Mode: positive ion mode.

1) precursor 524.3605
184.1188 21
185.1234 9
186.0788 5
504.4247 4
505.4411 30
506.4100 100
Ion formula C26H53NO7P+; adduct and structure open. The selected precursor is its M+2 isotope peak. Eluted at 7.8 min.

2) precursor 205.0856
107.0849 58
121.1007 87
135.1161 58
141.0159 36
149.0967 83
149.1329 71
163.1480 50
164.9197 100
Tentative composition C12H13O3+. A better scan would help confirm this. Eluted at 7.5 min.

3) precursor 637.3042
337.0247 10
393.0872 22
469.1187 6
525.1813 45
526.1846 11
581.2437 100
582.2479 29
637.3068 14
Tentative composition C33H51O8P2+. Estimated probability 0.58. Eluted at 7.9 min.
Peaks: 637.3068 C33H51O8P2+ precursor; 581.2437 C29H43O8P2+ loss of C4H8; 525.1813 C25H35O8P2+ loss of C8H16; 469.1187 C21H27O8P2+ loss of C12H24; 393.0872 C15H23O8P2+
Possible structures for C33H50O8P2 [M+H]+ (probability): CC(C)(C)c1ccc(OP2(=O)OCC3(CO2)COP(=O)(Oc2ccc(C(C)(C)C)cc2C(C)(C)C)OC3)c(C(C)(C)C)c1, p=0.47; not listed, p=0.53

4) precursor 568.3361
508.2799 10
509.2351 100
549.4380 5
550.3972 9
Ion formula C28H52NNaO7P+; adduct and structure open. A better scan would help confirm this. Some main peaks are unassigned, so the spectrum may be mixed. Eluted at 7.5 min.

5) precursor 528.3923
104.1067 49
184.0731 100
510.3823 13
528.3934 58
Losses from the precursor: H2O to 510.3823. Low-mass fragments fit 104.1067 C5H14NO+. Often a marker: 104.1067 (choline); isomers are possible. Eluted at 7.8 min.

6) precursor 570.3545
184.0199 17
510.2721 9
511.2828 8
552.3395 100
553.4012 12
Ion formula C30H53NO7P+; adduct and structure open. A better scan would help confirm this. Eluted at 7.4 min.

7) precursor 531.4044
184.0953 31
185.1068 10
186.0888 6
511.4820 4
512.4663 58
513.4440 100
Tentative composition C33H55O5+. A better scan would help confirm this. Some main peaks are unassigned, so the spectrum may be mixed. Eluted at 7.8 min.

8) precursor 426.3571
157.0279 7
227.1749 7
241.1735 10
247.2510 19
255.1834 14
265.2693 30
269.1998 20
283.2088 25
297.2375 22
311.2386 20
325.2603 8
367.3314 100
Tentative composition C25H48NO4+. A better scan would help confirm this. Some main peaks are unassigned, so the spectrum may be mixed. Eluted at 7.5 min.

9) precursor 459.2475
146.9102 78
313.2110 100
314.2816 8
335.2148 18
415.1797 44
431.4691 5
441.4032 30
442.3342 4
Tentative composition C21H41NaO7P+. A better scan would help confirm this. Eluted at 7.6 min.

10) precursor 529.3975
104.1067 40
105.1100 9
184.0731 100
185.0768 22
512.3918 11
Ranked ion formulas (unconfirmed): C25H58N2O7P+, score 0.13. Low-mass fragments fit 104.1067 C5H14NO+. Often a marker: 104.1067 (choline); isomers are possible. Eluted at 7.8 min.

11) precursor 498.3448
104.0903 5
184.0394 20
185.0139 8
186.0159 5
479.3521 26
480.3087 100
Tentative composition C24H51NO7P+. The selected precursor is its M+2 isotope peak. Estimated probability 0.78. Eluted at 7.7 min.

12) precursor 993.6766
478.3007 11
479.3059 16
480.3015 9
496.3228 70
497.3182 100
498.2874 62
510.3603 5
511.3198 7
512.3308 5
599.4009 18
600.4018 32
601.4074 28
Tentative composition C48H101N2O14P2+. The selected precursor is its M+2 isotope peak. Estimated probability 0.88. Eluted at 7.6 min.

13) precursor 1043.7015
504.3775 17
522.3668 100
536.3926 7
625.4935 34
Tentative composition C52H105N2O14P2+. A better scan would help confirm this. Some main peaks are unassigned, so the spectrum may be mixed. Eluted at 7.9 min.

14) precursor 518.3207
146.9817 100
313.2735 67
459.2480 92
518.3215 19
Tentatively the lipid LPC 16:0 (C24H50NO7P, [M+Na]+). Estimated probability 0.64. Eluted at 7.3 min.
Peaks: 518.3215 C24H50NNaO7P+ precursor; 459.2480 C21H41NaO7P+ loss of C3H9N; 313.2735 C19H37O3+; 146.9817 C2H5NaO4P+

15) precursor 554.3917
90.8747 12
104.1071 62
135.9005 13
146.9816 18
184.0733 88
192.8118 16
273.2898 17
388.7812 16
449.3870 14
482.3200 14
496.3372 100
Tentative composition C26H57N3O7P+. A better scan would help confirm this. Eluted at 7.5 min.

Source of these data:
Organism: Homo sapiens
Instrument: LTQ Velos ETD
Material: blood plasma
Clinical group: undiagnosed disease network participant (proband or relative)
Method: LC-MS/MS lipidomics positive mode
Title: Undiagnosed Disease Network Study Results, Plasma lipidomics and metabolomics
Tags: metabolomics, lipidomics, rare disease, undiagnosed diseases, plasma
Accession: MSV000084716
